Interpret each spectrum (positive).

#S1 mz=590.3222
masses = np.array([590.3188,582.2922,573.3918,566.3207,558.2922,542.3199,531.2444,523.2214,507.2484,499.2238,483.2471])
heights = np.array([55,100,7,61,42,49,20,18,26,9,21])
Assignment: Ion formula probably C30H50NNaO7P+. Eluted at 79 s.

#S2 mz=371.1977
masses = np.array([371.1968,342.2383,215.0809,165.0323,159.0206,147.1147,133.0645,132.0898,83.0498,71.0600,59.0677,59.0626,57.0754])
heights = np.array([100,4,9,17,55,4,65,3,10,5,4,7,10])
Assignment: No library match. No formula scored well. By mass alone: 83.0498 C5H7O+, 71.0600 C3H7N2+. Eluted at 78 s.

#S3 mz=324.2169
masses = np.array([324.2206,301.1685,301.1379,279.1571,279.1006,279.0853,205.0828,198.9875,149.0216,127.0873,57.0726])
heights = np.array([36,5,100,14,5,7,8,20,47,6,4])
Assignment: Ion formula probably C18H30NO4+. This scan alone may not settle the call. Much of the strong signal is not assigned to this ion. Eluted at 73 s.

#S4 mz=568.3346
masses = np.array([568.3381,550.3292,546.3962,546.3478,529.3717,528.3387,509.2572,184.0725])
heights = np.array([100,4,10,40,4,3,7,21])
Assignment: Ion formula probably C28H52NNaO7P+. Eluted at 86 s.

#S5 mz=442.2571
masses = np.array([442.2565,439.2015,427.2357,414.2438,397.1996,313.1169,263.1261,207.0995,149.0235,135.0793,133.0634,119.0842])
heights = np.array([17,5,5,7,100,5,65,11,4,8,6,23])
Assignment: Ion formula probably C26H36NO5+. Eluted at 68 s.
Annotated peaks: m/z 135.0793 C9H11O+ | m/z 149.0235 C8H5O3+ | m/z 263.1261 C15H19O4+ | m/z 397.1996 C24H29O5+ (loss of C2H7N) | m/z 442.2565 precursor

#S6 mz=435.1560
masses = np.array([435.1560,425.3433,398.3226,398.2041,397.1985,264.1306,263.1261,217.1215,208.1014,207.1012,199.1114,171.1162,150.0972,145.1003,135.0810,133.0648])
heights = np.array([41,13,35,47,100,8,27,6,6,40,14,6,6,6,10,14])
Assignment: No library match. No formula scored well. By mass alone: 171.1162 C13H15+, 145.1003 C11H13+, 135.0810 C9H11O+. Eluted at 75 s.

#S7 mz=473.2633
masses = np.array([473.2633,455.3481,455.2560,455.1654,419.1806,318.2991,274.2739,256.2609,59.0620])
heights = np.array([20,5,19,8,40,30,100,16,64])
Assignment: Ion formula probably C22H43NaO7P+. This ion alone may not settle the call. Much of the strong signal is not assigned to this ion. Eluted at 71 s.

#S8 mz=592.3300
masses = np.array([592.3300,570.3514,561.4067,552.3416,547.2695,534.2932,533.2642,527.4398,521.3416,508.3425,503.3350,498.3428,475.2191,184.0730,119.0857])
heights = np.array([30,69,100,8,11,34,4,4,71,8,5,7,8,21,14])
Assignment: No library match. No formula scored well. Precursor loses C2H7N to 547.2695. By mass alone: 119.0857 C9H11+. Eluted at 92 s.

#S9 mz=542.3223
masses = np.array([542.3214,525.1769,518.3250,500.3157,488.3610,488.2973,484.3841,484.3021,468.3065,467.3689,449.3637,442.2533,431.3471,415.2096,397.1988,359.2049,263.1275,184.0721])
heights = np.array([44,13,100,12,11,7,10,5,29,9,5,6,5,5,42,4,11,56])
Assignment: A weak lead: LPC 18:2, C26H50NO7P, [M+Na]+. This ion alone may not settle the call. Eluted at 69 s.
Annotated peaks: m/z 263.1275 C15H19O4+ | m/z 468.3065 C22H47NO7P+ (loss of C4H3Na) | m/z 500.3157 C26H47NO6P+ (loss of H3NaO) | m/z 518.3250 C26H49NO7P+ (loss of HNa) | m/z 542.3214 precursor

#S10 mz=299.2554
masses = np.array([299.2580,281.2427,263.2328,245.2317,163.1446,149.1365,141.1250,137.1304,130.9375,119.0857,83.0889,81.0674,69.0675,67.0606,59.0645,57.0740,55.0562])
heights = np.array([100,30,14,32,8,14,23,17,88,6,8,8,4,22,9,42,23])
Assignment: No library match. No formula scored well. Precursor loses 2 H2O to 263.2328. Eluted at 62 s.

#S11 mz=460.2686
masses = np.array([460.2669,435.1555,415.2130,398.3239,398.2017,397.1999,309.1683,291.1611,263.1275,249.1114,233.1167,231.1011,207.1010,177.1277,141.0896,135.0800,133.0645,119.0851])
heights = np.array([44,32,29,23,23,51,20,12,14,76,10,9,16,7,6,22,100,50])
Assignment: Ion formula probably C26H38NO6+. Eluted at 75 s.
Annotated peaks: m/z 119.0851 C9H11+ | m/z 133.0645 C9H9O+ | m/z 135.0800 C9H11O+ | m/z 177.1277 C12H17O+ | m/z 207.1010 C12H15O3+ | m/z 231.1011 C14H15O3+ | m/z 233.1167 C14H17O3+ | m/z 249.1114 C14H17O4+ | m/z 263.1275 C15H19O4+ | m/z 309.1683 C17H25O5+ | m/z 397.1999 C24H29O5+ (loss of C2H9NO) | m/z 415.2130 C24H31O6+ (loss of C2H7N) | m/z 460.2669 precursor

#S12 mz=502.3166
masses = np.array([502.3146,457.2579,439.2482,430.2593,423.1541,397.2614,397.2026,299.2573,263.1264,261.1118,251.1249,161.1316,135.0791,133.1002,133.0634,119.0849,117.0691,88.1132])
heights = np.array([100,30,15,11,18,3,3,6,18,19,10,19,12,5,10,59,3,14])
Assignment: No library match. No formula scored well. Precursor loses C2H7N to 457.2579. By mass alone: 161.1316 C12H17+, 119.0849 C9H11+. Eluted at 64 s.

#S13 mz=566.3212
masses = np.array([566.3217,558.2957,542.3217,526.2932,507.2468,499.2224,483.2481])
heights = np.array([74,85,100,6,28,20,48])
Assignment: Composition C28H50NNaO7P+; not identified further. Eluted at 79 s.

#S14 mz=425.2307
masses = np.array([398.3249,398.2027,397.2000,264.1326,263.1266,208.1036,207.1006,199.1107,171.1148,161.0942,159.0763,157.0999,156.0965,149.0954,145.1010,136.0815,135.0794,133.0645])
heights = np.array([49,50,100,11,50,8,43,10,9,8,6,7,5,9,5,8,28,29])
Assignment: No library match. No formula scored well. Precursor loses C2H4 to 397.2000. By mass alone: 145.1010 C11H13+. Eluted at 75 s.

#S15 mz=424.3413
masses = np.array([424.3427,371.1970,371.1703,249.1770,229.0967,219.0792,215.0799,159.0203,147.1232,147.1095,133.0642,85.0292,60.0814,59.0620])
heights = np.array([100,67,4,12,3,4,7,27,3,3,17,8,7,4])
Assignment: Composition C25H46NO4+; not identified further. This scan alone may not settle the call. Eluted at 78 s.

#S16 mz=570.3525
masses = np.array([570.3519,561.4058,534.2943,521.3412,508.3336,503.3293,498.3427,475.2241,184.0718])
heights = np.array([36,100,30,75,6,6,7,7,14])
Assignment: Composition C30H53NO7P+; not identified further. This scan alone may not settle the call. Much of the strong signal is not assigned to this ion. Eluted at 92 s.

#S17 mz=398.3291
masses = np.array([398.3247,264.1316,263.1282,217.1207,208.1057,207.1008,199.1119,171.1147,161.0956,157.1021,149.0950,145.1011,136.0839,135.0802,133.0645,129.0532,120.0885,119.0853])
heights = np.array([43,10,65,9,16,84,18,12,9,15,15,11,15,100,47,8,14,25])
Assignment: Ion formula probably C23H44NO4+. Eluted at 75 s.
Annotated peaks: m/z 119.0853 C9H11+ | m/z 133.0645 C9H9O+ | m/z 135.0802 C9H11O+ | m/z 145.1011 C11H13+ | m/z 149.0950 C10H13O+ | m/z 161.0956 C11H13O+ | m/z 199.1119 C14H15O+ | m/z 207.1008 C12H15O3+ | m/z 217.1207 C14H17O2+ | m/z 398.3247 precursor

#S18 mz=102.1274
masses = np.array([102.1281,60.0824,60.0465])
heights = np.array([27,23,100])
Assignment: Ion formula probably C6H16N+. Much of the strong signal is not assigned to this ion. Eluted at 72 s.

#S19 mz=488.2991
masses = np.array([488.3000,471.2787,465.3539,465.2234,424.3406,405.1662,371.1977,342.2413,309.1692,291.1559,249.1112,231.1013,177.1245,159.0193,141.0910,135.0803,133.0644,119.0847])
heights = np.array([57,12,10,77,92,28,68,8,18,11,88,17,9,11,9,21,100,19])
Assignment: Ion formula probably C28H42NO6+. Eluted at 78 s.
Annotated peaks: m/z 119.0847 C9H11+ | m/z 133.0644 C9H9O+ | m/z 135.0803 C9H11O+ | m/z 141.0910 C8H13O2+ | m/z 231.1013 C14H15O3+ | m/z 249.1112 C14H17O4+ | m/z 309.1692 C17H25O5+ | m/z 342.2413 C22H32NO2+ | m/z 371.1977 C26H27O2+ | m/z 488.3000 precursor

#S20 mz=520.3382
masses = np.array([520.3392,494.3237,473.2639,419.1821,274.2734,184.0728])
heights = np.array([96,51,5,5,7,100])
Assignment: Probably LPC 18:2, C26H50NO7P, as [M+H]+. Eluted at 71 s.
Annotated peaks: m/z 184.0728 C5H15NO4P+ | m/z 274.2734 C16H36NO2+ | m/z 494.3237 C24H49NO7P+ (loss of C2H2) | m/z 520.3392 precursor

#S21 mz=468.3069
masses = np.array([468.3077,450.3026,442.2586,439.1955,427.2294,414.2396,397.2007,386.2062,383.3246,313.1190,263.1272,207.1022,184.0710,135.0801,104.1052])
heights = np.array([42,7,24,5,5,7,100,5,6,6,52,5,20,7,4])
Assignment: Composition C22H47NO7P+; not identified further. This scan alone may not settle the call. Much of the strong signal is not assigned to this ion. Eluted at 68 s.

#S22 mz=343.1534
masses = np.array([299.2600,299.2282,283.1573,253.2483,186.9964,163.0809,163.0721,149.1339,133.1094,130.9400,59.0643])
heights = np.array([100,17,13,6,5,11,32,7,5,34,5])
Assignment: Composition C20H23O5+; not identified further. This scan alone may not settle the call. Much of the strong signal is not assigned to this ion. Eluted at 62 s.

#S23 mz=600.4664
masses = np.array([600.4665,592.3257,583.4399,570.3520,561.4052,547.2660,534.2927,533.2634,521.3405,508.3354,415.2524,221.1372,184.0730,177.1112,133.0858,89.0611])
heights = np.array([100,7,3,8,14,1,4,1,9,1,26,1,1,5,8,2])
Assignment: Tentatively Polidocanol, CCCCCCCCCCCCOCCOCCOCCOCCOCCOCCOCCOCCOCCO or a related isomer (C30H62O10, [M+NH4]+). Eluted at 93 s.
Annotated peaks: m/z 133.0858 C6H13O3+ | m/z 177.1112 C8H17O4+ | m/z 221.1372 C10H21O5+ | m/z 415.2524 C18H39O10+ | m/z 583.4399 C30H63O10+ (loss of NH3) | m/z 600.4665 precursor
Structure candidates for C30H62O10 [M+NH4]+, most likely first: Polidocanol, CCCCCCCCCCCCOCCOCCOCCOCCOCCOCCOCCOCCOCCO (58%) | CCCCCCOCCOCCOCCOCCOCCOCCOCCOCCOCCOCCCCCC (3%) | something else (39%)

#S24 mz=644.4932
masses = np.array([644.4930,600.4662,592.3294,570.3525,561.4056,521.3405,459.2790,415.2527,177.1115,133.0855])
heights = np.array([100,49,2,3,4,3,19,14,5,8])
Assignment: C32H70NO11+; most likely C32H66O11 as [M+NH4]+. No structure assigned. Eluted at 93 s.

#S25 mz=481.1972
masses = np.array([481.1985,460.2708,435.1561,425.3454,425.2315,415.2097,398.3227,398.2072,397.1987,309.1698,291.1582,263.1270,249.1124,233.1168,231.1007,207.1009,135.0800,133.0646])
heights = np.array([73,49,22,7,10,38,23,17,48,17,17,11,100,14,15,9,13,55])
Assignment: Ion formula probably C26H34KO6+. This ion alone may not settle the call. Eluted at 76 s.
Annotated peaks: m/z 133.0646 C9H9O+ | m/z 135.0800 C9H11O+ | m/z 207.1009 C12H15O3+ | m/z 231.1007 C14H15O3+ | m/z 233.1168 C14H17O3+ | m/z 249.1124 C14H17O4+ | m/z 263.1270 C15H19O4+ | m/z 291.1582 C17H23O4+ | m/z 309.1698 C17H25O5+ | m/z 397.1987 C24H29O5+ (loss of C2H5KO) | m/z 398.2072 C24H30O5+• | m/z 415.2097 C24H31O6+ (loss of C2H3K) | m/z 425.2315 C26H33O5+ (loss of HKO) | m/z 435.1561 C24H28KO5+ (loss of C2H6O) | m/z 481.1985 precursor

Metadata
Organism or sample type: Homo sapiens
Sample metadata: material: plasma
Title: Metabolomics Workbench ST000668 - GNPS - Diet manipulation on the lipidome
